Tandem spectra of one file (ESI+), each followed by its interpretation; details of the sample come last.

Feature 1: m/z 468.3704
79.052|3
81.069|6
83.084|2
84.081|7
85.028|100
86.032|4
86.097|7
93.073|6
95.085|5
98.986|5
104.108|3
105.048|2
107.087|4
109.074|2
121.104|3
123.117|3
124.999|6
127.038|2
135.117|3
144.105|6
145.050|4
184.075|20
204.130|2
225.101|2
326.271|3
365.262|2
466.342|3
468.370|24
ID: Assigned ions: 86.097 C5H12N+, 85.028 C4H5O2+. A weak lead: CAR 20:2;O, C27H49NO5, [M+H]+. Observed at 175 s.

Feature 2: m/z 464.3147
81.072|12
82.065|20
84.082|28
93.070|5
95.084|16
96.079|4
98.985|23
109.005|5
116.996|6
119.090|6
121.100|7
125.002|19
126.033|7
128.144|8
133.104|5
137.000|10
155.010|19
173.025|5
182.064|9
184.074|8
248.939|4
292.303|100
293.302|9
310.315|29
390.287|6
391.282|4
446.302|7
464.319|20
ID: Main product ions: 292.303 C20H38N+, 84.082 C5H10N+. A weak lead: LPE O-18:2, C23H46NO6P, [M+H]+. Observed at 186 s.

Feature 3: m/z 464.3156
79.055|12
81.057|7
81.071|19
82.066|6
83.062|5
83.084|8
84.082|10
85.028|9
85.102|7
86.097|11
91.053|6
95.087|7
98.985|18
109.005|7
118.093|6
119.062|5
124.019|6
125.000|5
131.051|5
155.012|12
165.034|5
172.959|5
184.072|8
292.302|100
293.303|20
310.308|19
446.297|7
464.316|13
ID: Fragments: 310.308 C20H40NO+, 292.302 C20H38N+, 98.985 H4O4P+, 86.097 C5H12N+, 81.071 C6H9+, 79.055 C6H7+. A weak lead: LPE O-18:2, C23H46NO6P, [M+H]+. Observed at 187 s.

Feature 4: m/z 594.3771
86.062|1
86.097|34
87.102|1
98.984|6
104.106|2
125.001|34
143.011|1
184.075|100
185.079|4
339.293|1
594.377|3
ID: Fragments: 98.984 H4O4P+, 86.097 C5H12N+. Likely the lipid PC 21:1;O (C29H57NO9P, [M]+). Observed at 187 s.

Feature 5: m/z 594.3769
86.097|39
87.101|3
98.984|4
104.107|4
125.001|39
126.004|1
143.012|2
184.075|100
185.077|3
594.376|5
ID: Peaks explained: 104.107 C5H14NO+, 98.984 H4O4P+, 86.097 C5H12N+. Likely the lipid PC 21:1;O (C29H57NO9P, [M]+). Observed at 188 s.

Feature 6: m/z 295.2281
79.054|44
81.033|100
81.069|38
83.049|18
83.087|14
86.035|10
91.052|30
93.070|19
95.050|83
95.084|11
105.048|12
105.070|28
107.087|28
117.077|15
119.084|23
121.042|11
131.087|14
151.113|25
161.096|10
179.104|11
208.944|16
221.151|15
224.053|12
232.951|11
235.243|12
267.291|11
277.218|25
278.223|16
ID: Assigned ions: 95.050 C6H7O+, 81.033 C5H5O+. Likely formula C18H30O3 ([M+H]+, ion C18H31O3+). Observed at 190 s.

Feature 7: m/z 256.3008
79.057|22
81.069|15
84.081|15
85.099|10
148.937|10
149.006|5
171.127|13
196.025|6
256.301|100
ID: Tentative composition C17H38N+. This scan alone may not settle the call. Observed at 191 s.

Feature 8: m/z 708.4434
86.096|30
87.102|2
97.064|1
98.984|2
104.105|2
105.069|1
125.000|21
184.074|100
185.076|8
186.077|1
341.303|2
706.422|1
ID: Tentative composition C35H67NO11P+. Observed at 192 s.

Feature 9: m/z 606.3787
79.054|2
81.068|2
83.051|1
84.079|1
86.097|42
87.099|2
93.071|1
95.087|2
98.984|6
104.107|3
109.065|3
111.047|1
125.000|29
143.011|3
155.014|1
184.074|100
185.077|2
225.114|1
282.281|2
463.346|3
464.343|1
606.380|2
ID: Main product ions: 98.984 H4O4P+, 86.097 C5H12N+. A weak lead: PC 22:2;O, C30H56NO9P, [M+H]+. Observed at 193 s.

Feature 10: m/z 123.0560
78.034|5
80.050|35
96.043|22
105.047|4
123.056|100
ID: Likely Nicotinamide, NC(=O)c1cccnc1 (C6H6N2O, [M+H]+). Likely class: Pyridines and derivatives. This scan alone may not settle the call. Observed at 194 s.
Ranked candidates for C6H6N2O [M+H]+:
Nicotinamide, NC(=O)c1cccnc1: 73%
Isonicotinamide, NC(=O)c1ccncc1: 4%
other: 23%

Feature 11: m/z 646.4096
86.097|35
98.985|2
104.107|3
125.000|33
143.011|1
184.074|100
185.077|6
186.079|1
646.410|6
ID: Tentative composition C33H61NO9P+. Observed at 194 s.

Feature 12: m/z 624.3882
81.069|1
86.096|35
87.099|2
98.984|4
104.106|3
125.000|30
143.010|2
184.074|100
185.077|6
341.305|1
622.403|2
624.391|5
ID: A weak lead: PC 22:1;O2, C30H58NO10P, [M+H]+. Observed at 194 s.

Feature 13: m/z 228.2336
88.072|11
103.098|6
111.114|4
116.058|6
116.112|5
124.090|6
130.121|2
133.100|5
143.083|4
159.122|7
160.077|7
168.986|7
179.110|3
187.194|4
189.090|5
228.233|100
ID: Composition C14H30NO+; not identified further. This scan alone may not settle the call. Observed at 197 s.

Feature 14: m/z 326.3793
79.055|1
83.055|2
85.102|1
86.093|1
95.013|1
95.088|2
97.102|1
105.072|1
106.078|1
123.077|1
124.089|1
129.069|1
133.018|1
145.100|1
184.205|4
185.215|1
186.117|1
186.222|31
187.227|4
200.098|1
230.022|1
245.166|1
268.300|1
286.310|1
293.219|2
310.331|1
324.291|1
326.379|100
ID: Fragment formulas: 186.222 C12H28N+, 184.205 C12H26N+, 85.102 C6H13+. [M]+ of C22H48N; a weak lead is Didecyl-dimethylammonium, CCCCCCCCCC[N+](C)(C)CCCCCCCCCC or something close to it. Observed at 197 s.
Ranked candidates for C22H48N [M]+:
Didecyl-dimethylammonium, CCCCCCCCCC[N+](C)(C)CCCCCCCCCC: 58%
other: 42%

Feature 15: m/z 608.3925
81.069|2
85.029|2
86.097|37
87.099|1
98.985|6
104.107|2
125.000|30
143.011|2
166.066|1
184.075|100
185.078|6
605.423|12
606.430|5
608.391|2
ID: Assigned ions: 98.985 H4O4P+, 86.097 C5H12N+. A weak lead: PC 22:1;O, C30H58NO9P, [M+H]+. Observed at 197 s.

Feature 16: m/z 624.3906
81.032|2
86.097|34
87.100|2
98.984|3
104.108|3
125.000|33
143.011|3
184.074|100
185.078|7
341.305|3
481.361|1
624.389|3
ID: A weak lead: PC 22:1;O2, C30H58NO10P, [M+H]+. Observed at 198 s.

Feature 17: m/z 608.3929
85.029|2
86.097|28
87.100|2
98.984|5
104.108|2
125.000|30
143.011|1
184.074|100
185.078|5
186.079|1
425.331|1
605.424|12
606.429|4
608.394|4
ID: A weak lead: PC 22:1;O, C30H58NO9P, [M+H]+. Observed at 198 s.

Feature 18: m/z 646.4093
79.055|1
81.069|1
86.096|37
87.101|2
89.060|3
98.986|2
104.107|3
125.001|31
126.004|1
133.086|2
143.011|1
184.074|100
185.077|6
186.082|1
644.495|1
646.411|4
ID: Tentative composition C33H61NO9P+. Observed at 198 s.

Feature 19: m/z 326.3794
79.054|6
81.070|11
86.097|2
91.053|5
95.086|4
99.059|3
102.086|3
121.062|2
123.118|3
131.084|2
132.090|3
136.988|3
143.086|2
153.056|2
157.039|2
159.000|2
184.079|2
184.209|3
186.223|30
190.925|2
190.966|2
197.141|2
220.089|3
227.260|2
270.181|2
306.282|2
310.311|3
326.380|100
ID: Main product ions: 186.223 C12H28N+, 86.097 C5H12N+. [M]+ of C22H48N; a weak lead is Didecyl-dimethylammonium, CCCCCCCCCC[N+](C)(C)CCCCCCCCCC or something close to it. Observed at 200 s.
Ranked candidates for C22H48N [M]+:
Didecyl-dimethylammonium, CCCCCCCCCC[N+](C)(C)CCCCCCCCCC: 58%
other: 42%

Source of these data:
Acquired on: maXis
Run type: pooled QC
Title: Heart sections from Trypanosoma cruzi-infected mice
